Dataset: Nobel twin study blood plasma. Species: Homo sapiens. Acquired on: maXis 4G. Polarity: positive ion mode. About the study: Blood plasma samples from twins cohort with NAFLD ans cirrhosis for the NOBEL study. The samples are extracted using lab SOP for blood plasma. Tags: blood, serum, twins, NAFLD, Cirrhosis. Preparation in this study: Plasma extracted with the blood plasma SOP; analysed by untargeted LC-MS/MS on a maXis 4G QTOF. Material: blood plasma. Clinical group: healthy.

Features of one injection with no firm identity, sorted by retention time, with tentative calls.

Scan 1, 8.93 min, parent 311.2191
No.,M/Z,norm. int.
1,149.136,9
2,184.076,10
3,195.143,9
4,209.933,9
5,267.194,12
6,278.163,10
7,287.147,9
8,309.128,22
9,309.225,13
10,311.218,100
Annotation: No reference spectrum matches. No formula scored well.

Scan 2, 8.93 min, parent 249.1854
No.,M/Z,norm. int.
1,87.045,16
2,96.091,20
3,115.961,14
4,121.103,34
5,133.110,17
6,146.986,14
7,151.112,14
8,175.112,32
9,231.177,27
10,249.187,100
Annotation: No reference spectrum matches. No formula scored well. By mass alone: 151.112 C10H15O+.

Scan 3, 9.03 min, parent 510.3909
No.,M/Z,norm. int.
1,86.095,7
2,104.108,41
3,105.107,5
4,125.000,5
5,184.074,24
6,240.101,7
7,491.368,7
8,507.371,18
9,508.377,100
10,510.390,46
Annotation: The ion is C26H57NO6P+.

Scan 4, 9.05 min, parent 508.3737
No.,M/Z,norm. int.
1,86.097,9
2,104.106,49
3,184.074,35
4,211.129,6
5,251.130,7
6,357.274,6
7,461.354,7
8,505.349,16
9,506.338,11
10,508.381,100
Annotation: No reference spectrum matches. No formula scored well. By mass alone: 86.097 C5H12N+.

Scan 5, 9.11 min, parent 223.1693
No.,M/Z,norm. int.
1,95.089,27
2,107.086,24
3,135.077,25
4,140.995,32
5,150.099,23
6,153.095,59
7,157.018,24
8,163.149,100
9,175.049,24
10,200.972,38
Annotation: Tentative composition C14H23O2+. Some main peaks are unassigned, so the spectrum may be mixed.

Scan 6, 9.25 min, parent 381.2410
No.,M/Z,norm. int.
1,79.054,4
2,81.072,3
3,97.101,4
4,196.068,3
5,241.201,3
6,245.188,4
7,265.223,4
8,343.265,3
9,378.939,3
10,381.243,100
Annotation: Tentative composition C23H34NaO3+. A better scan would help confirm this.

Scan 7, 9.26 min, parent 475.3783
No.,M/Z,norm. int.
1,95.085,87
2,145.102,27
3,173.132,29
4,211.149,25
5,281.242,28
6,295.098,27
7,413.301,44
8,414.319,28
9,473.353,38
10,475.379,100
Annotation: Tentative composition C30H51O4+.

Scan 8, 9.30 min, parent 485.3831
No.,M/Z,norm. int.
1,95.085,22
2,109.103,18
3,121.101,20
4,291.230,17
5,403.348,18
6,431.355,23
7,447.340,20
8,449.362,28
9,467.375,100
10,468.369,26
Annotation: Tentative composition C28H53O6+. A better scan would help confirm this.
Peak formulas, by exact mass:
  467.375 C28H51O5+ (loss of H2O)
  449.362 C28H49O4+ (loss of 2 H2O)
  121.101 C9H13+
  95.085 C7H11+
